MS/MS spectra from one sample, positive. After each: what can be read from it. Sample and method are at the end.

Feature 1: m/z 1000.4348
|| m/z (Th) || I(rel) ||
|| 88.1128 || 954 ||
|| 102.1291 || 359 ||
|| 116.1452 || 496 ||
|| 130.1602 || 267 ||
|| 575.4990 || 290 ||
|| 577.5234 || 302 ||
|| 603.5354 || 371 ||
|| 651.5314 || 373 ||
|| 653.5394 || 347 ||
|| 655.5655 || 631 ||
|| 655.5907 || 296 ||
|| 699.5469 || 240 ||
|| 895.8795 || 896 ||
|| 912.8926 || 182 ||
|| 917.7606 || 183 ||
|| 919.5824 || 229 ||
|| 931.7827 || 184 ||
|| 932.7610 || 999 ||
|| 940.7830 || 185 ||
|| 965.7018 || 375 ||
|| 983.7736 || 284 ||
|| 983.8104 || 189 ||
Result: Low-mass fragments fit 130.1602 C8H20N+, 88.1128 C5H14N+. No formula scored well. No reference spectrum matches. RT = 627 s

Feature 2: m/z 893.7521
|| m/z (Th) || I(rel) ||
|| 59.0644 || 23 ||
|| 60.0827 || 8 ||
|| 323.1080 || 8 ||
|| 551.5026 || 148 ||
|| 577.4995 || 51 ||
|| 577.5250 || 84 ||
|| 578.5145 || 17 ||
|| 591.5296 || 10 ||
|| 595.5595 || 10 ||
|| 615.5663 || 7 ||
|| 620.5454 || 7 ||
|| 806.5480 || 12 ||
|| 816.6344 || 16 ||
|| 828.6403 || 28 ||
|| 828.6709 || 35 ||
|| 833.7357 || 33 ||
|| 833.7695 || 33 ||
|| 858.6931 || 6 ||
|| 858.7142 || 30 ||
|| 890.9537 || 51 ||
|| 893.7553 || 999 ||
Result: The ion is C56H102NaO6+. Another ion of the same compound would help confirm this. RT = 631 s

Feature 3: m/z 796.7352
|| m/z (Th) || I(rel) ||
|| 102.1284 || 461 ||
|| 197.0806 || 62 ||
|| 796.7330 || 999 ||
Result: Best ion formula, uncertain: C49H98NO6+. This scan alone may not settle the call. Confidence 0.79. RT = 565 s.
Peak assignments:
  796.7330: C49H98NO6+ precursor
  197.0806: C10H13O4+

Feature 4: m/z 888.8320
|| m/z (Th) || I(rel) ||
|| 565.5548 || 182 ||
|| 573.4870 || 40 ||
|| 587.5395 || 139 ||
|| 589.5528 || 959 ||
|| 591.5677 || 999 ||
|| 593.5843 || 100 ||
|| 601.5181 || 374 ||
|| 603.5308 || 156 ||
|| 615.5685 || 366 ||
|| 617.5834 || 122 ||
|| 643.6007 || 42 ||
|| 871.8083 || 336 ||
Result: Best ion formula, uncertain: C57H110NO5+. RT = 660 s.
Peak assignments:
  871.8083: C57H107O5+ (NH3 lost)
  643.6007: C43H79O3+
  617.5834: C41H77O3+
  615.5685: C41H75O3+
  603.5308: C39H71O4+
  593.5843: C39H77O3+
  591.5677: C39H75O3+
  589.5528: C39H73O3+
  587.5395: C39H71O3+
  565.5548: C37H73O3+

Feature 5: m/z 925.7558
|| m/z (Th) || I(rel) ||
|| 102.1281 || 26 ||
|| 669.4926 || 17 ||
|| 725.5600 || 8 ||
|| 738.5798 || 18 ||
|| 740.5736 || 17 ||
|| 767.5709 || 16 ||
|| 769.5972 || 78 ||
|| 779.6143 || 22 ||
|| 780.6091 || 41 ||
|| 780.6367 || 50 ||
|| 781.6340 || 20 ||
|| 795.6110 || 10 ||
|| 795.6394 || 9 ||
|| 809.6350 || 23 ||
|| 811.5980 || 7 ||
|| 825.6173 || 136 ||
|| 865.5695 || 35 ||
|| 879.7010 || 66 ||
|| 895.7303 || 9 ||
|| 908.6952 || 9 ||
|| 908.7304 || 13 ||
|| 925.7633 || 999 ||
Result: Best ion formula, uncertain: C57H101N2O7+. Another ion of the same compound would help confirm this. Confidence 0.67. RT = 573 s.
Peak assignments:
  925.7633: C57H101N2O7+ precursor
  908.7304: C57H98NO7+ (NH3 lost)
  879.7010: C55H93NO7+•
  809.6350: C50H85N2O6+ (C7H16O lost)
  795.6110: C50H83O7+ (C7H18N2 lost)
  781.6340: C50H85O6+ (C7H16N2O lost)
  780.6091: C49H82NO6+ (C8H19NO lost)
  779.6143: C50H83O6+ (C7H18N2O lost)
  769.5972: C48H81O7+ (C9H20N2 lost)
  767.5709: C47H77NO7+•
  740.5736: C45H76N2O6+•
  738.5798: C47H78O6+•
  669.4926: C41H67NO6+•
  102.1281: C6H16N+

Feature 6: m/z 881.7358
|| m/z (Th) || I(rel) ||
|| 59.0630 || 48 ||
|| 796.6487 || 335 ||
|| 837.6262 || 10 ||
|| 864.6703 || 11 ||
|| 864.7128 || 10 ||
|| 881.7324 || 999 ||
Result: Best ion formula, uncertain: C55H97N2O6+. Another ion of the same compound would help confirm this. Confidence 0.80. RT = 573 s.
Peak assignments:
  881.7324: C55H97N2O6+ precursor
  796.6487: C50H86NO6+ (C5H11N lost)

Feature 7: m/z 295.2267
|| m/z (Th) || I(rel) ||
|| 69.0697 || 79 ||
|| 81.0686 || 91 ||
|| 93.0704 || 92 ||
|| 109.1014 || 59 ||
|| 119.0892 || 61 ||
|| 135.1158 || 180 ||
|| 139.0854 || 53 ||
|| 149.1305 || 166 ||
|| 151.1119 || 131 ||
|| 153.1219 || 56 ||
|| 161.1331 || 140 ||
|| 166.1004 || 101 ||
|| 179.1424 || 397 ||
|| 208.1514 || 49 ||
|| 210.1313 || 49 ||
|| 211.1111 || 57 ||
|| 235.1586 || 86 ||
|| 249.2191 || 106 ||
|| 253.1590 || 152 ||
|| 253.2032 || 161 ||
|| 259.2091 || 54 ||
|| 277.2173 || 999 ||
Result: Precursor loses H2O to 277.2173. Candidate ion formulas, none certain: C18H31O3+ (score 0.92, explains 50%). Top candidate: [M+H]+ of C18H30O3. If C18H31O3+: fragment formulas: 277.2173 C18H29O2+, 179.1424 C12H19O+, 161.1331 C12H17+, 151.1119 C10H15O+, 135.1158 C10H15+, 109.1014 C8H13+, 93.0704 C7H9+, 69.0697 C5H9+. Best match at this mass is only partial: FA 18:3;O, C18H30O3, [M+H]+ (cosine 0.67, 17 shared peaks). RT = 564 s

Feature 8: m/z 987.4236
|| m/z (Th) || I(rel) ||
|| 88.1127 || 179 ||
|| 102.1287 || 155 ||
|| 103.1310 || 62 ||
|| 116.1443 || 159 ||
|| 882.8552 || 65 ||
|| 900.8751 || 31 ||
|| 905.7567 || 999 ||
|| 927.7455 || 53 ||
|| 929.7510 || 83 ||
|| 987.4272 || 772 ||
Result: Low-mass fragments fit 116.1443 C7H18N+, 102.1287 C6H16N+, 88.1127 C5H14N+. No formula scored well. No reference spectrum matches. RT = 627 s

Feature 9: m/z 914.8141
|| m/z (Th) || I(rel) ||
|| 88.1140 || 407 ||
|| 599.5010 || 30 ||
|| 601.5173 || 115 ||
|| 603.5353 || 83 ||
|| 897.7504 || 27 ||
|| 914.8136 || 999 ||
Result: The ion is C58H108NO6+. This scan alone may not settle the call. RT = 593 s

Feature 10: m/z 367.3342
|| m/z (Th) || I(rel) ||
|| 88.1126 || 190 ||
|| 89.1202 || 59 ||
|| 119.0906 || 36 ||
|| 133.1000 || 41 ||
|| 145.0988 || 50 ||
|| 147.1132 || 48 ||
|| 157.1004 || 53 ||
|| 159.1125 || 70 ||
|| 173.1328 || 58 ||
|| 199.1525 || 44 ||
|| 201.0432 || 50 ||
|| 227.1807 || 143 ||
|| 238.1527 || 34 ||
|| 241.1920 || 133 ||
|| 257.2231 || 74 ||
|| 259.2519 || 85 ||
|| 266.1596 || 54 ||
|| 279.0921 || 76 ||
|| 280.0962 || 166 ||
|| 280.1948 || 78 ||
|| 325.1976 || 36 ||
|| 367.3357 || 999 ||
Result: Best ion formula, uncertain: C27H43+. This scan alone may not settle the call. RT = 645 s

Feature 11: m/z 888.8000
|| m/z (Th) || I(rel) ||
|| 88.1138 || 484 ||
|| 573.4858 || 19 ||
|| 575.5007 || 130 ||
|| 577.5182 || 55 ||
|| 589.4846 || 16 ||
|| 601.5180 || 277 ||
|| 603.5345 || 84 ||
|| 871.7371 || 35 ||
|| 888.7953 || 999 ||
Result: The ion is C56H106NO6+. Confidence 0.97. RT = 591 s.
Peak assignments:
  888.7953: C56H106NO6+ precursor
  603.5345: C39H71O4+
  601.5180: C39H69O4+
  577.5182: C37H69O4+
  575.5007: C37H67O4+

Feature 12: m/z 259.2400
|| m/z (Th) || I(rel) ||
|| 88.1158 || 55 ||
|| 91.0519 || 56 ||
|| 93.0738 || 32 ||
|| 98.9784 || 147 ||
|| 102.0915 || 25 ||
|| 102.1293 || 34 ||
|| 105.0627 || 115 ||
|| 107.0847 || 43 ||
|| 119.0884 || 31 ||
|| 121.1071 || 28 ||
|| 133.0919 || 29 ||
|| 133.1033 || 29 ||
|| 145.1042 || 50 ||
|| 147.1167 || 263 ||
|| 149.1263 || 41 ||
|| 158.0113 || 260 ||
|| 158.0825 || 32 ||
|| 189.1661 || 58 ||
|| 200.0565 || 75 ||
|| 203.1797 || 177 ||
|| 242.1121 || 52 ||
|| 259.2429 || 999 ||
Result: Low-mass fragments fit 147.1167 C11H15+. No formula scored well. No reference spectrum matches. RT = 654 s

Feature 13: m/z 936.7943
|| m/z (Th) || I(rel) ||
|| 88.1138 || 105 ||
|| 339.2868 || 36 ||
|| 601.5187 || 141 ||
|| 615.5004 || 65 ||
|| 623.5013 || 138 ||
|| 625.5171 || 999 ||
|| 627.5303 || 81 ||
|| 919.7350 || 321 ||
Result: C60H106NO6+; most likely C60H102O6 as [M+NH4]+. No structure assigned. Confidence 0.81. RT = 579 s.
Peak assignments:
  625.5171: C41H69O4+
  623.5013: C41H67O4+
  615.5004: C39H67O5+
  601.5187: C39H69O4+

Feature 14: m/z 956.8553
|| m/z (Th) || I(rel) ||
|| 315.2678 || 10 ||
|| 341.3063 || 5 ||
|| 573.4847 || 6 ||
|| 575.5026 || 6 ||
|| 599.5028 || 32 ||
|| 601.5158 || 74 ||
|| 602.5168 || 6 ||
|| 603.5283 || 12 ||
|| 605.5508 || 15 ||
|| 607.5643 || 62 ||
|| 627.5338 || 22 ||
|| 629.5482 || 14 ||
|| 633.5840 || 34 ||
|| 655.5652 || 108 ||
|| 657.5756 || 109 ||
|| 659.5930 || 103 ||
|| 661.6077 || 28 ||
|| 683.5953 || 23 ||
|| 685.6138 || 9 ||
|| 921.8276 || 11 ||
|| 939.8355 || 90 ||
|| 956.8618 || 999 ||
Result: The ion is C61H114NO6+. Likely class: Glycerolipids. Confidence 1.00. RT = 655 s.
Peak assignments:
  956.8618: C61H114NO6+ precursor
  939.8355: C61H111O6+ (NH3 lost)
  921.8276: C61H109O5+ (H2O + NH3 lost)
  685.6138: C45H81O4+
  683.5953: C45H79O4+
  655.5652: C43H75O4+
  633.5840: C41H77O4+
  629.5482: C41H73O4+
  627.5338: C41H71O4+
  607.5643: C39H75O4+
  605.5508: C39H73O4+
  601.5158: C39H69O4+
  599.5028: C39H67O4+
  575.5026: C37H67O4+
  573.4847: C37H65O4+
  341.3063: C21H41O3+
  315.2678: C22H35O+

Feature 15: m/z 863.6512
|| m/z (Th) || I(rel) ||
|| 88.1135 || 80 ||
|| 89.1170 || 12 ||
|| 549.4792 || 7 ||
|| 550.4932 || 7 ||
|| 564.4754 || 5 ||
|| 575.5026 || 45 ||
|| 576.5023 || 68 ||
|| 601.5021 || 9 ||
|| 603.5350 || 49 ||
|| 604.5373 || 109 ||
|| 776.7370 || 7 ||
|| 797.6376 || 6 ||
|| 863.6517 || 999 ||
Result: Best ion formula, uncertain: C53H92KO6+. RT = 585 s.
Peak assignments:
  863.6517: C53H92KO6+ precursor
  797.6376: C49H90KO5+ (C4H2O lost)
  604.5373: C41H73K+•
  603.5350: C39H71O4+
  576.5023: C39H69K+•
  575.5026: C37H67O4+
  549.4792: C37H66K+

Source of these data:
Organism: Homo sapiens
Method: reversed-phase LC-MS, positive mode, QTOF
Clinical group: scleroderma, low risk of PAH
Treatment: peak exercise
Material: plasma
Data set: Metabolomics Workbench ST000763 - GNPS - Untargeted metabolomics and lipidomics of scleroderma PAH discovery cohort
